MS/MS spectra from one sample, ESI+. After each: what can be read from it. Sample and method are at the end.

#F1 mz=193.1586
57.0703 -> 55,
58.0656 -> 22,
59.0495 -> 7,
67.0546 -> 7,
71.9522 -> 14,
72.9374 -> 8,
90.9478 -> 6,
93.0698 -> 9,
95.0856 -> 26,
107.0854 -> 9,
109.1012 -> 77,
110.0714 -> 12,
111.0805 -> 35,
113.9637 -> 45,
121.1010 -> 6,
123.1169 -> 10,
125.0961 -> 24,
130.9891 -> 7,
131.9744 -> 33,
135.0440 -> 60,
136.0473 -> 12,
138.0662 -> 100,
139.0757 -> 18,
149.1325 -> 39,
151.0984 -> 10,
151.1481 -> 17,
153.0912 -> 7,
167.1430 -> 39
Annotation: Precursor loses C2H2O to 151.1481, C5H8 to 125.0961. Composition C13H21O+; not identified further. This scan alone may not settle the call. It comes off at 287 s.

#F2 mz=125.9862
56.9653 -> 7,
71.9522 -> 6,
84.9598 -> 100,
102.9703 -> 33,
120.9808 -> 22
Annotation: Reads as calcium adduct ion (CaC3H4NO2+). It comes off at 288 s.

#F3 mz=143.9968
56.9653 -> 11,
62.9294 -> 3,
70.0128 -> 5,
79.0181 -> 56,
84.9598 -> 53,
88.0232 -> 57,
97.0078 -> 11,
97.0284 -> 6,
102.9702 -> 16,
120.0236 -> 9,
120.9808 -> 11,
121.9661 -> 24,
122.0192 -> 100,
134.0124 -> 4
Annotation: No confident formula. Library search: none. It comes off at 289 s.

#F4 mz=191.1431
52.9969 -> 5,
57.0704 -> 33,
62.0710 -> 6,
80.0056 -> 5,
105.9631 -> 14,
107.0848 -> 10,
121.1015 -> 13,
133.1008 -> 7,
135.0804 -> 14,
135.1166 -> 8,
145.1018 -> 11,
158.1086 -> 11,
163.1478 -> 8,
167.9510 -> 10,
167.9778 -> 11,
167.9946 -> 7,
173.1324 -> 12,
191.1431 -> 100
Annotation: Precursor loses H2O to 173.1324, CO to 163.1478, C2H6O to 145.1018, C4H8 to 135.0804. Peaks explained: 135.0804 C9H11O+, 121.1015 C9H13+, 57.0704 C4H9+. C13H19O+; most likely C13H18O as [M+H]+. No structure assigned. It comes off at 290 s.

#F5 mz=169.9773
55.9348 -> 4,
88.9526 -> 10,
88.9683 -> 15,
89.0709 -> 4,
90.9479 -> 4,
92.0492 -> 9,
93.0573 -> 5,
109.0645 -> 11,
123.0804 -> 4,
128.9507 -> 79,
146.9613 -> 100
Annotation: Likely inorganic or metal-containing ion. It comes off at 292 s.

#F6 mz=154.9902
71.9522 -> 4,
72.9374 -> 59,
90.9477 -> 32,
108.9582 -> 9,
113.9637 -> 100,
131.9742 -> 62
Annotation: Likely inorganic or metal-containing ion. It comes off at 298 s.

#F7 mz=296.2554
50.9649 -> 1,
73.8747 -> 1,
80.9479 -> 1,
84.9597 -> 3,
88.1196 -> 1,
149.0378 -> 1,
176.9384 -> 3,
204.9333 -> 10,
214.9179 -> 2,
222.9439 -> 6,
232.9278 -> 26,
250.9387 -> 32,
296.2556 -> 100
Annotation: Likely inorganic or metal-containing ion. It comes off at 298 s.

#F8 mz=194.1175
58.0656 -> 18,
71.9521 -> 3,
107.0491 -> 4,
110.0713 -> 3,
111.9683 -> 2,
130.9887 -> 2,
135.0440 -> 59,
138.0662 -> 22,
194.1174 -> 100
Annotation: Precursor loses C3H9N to 135.0440. C11H16NO2+; most likely C11H15NO2 as [M+H]+. No structure assigned. This scan alone may not settle the call. It comes off at 299 s.

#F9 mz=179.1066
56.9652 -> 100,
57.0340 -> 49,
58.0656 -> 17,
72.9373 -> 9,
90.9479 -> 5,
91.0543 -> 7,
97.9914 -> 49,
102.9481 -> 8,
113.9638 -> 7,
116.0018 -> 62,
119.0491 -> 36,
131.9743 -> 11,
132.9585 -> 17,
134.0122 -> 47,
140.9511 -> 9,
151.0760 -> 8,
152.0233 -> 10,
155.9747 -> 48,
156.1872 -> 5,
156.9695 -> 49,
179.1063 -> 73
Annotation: Tentative composition C11H15O2+. This scan alone may not settle the call. Much of the strong signal is not assigned to this ion. It comes off at 303 s.

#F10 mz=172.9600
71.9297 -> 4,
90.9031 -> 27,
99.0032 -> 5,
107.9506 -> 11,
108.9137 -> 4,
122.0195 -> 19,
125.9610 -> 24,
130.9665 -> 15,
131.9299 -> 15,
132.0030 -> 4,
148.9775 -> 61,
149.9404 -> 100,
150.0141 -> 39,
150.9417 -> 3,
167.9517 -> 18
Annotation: Likely inorganic or metal-containing ion. It comes off at 304 s.

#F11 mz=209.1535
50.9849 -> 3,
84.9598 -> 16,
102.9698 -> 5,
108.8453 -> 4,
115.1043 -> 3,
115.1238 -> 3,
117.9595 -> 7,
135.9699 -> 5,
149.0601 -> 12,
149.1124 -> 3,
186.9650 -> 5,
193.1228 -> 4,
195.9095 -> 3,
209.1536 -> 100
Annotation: Tentative composition C13H21O2+. It comes off at 304 s.

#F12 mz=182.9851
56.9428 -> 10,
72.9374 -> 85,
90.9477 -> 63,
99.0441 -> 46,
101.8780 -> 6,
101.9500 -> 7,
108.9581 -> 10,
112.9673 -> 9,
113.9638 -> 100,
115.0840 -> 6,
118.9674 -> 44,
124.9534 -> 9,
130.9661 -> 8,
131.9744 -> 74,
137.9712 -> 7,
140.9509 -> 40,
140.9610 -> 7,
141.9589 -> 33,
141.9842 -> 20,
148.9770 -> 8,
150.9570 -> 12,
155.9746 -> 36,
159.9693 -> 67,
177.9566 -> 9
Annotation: Likely inorganic or metal-containing ion. It comes off at 306 s.

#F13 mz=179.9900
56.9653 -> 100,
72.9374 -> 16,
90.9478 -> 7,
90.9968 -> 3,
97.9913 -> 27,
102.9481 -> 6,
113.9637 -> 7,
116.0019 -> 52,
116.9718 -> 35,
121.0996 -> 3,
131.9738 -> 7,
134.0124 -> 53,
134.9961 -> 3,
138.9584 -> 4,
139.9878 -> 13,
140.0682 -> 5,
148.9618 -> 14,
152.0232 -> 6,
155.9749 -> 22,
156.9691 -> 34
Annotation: Likely inorganic or metal-containing ion. It comes off at 311 s.

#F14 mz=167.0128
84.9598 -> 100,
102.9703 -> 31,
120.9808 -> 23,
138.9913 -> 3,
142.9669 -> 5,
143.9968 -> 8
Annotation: Likely inorganic or metal-containing ion. It comes off at 315 s.

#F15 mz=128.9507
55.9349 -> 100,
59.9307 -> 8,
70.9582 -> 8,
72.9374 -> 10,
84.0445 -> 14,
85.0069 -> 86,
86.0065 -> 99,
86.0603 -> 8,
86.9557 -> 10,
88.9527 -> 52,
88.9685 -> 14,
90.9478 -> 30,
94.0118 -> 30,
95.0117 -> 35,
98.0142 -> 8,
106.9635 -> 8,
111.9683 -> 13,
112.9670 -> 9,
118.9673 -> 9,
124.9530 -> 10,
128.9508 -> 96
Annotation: Likely inorganic or metal-containing ion. It comes off at 315 s.

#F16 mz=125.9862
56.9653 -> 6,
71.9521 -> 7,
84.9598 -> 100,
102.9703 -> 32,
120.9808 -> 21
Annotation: Reads as calcium adduct ion (CaC3H4NO2+). It comes off at 318 s.

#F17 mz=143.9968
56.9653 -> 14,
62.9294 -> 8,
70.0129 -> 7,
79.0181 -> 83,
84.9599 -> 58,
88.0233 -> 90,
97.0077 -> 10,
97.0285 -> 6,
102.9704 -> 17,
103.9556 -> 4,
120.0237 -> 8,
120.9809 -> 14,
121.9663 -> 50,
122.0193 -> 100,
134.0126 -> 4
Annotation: No confident formula. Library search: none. It comes off at 320 s.

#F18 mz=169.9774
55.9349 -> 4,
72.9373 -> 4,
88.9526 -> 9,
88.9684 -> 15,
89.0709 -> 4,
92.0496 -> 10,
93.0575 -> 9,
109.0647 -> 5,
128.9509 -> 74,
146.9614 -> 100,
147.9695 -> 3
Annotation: Likely inorganic or metal-containing ion. It comes off at 323 s.

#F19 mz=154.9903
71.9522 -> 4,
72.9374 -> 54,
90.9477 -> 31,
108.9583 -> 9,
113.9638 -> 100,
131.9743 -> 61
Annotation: Likely inorganic or metal-containing ion. It comes off at 329 s.

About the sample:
Acquired on: Q Exactive
Sample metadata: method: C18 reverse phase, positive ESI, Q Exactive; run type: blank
Dataset: ONR Primary Bile acids
MassIVE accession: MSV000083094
